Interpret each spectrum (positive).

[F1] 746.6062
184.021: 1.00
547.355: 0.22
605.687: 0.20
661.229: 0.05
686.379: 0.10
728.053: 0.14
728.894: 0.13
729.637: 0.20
Tentative composition C42H85NO7P+. This scan alone may not settle the call. Much of the strong signal is not assigned to this ion. Retention time: 89.2 min.

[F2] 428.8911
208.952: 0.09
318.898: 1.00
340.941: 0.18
Likely inorganic or metal-containing ion. This scan alone may not settle the call. Confidence 0.78. Retention time: 89.2 min.

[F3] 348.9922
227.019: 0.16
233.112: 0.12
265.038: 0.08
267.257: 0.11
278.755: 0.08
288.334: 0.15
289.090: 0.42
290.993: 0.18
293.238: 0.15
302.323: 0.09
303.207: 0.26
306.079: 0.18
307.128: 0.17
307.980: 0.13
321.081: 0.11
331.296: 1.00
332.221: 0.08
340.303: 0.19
Likely inorganic or metal-containing ion. This scan alone may not settle the call. Confidence 0.78. Retention time: 89.2 min.

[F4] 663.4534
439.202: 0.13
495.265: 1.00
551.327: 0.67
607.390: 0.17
[M+H]+ of C42H63O4P, probably Tris(2,4-di-tert-butylphenyl)phosphate, CC(C)(C)c1ccc(OP(=O)(Oc2ccc(C(C)(C)C)cc2C(C)(C)C)Oc2ccc(C(C)(C)C)cc2C(C)(C)C)c(C(C)(C)C)c1. Confidence 0.80. Retention time: 89.3 min.
Assigned peaks: 607.390 C38H56O4P+ (loss of C4H8) | 551.327 C34H48O4P+ (loss of C8H16) | 495.265 C30H40O4P+ (loss of C12H24) | 439.202 C26H32O4P+
Structure candidates for C42H63O4P [M+H]+, most likely first: Tris(2,4-di-tert-butylphenyl)phosphate, CC(C)(C)c1ccc(OP(=O)(Oc2ccc(C(C)(C)C)cc2C(C)(C)C)Oc2ccc(C(C)(C)C)cc2C(C)(C)C)c(C(C)(C)C)c1 0.80 | tris(3,5-ditert-butylphenyl) phosphate, CC(C)(C)c1cc(OP(=O)(Oc2cc(C(C)(C)C)cc(C(C)(C)C)c2)Oc2cc(C(C)(C)C)cc(C(C)(C)C)c2)cc(C(C)(C)C)c1 0.04 | other 0.16

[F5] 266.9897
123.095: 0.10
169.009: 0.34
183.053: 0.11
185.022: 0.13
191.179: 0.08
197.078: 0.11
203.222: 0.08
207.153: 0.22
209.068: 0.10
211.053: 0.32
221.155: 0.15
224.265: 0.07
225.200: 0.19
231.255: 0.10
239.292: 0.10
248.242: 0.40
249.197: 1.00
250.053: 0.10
Likely inorganic or metal-containing ion. This scan alone may not settle the call. Confidence 0.78. Retention time: 89.3 min.

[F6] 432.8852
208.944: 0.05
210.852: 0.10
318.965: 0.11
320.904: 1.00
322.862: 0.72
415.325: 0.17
Likely inorganic or metal-containing ion. This scan alone may not settle the call. Confidence 0.78. Retention time: 89.4 min.

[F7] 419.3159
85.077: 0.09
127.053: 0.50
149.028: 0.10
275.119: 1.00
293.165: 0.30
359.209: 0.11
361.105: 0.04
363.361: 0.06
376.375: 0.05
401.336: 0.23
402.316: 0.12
Tentative composition C26H43O4+. This scan alone may not settle the call. Much of the strong signal is not assigned to this ion. Retention time: 89.8 min.

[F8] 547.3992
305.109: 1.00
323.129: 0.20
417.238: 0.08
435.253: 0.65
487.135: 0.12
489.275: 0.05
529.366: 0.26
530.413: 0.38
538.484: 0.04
Composition C33H55O6+; not identified further. This scan alone may not settle the call. Much of the strong signal is not assigned to this ion. Retention time: 89.9 min.

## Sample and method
Source: Homo sapiens
Mass spectrometer: LTQ Orbitrap Velos
Preparation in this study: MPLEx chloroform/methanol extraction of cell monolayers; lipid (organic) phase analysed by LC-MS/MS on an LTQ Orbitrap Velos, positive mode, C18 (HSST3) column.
Run details: strain: Calu-3; method: lipidomics LC-MS/MS, positive mode, C18 column, LTQ Orbitrap Velos; treatment: mock infection; extract: MPLEx chloroform/methanol, organic phase (lipids); material: cultured lung cells, lipid extract; time: 0 h
Title: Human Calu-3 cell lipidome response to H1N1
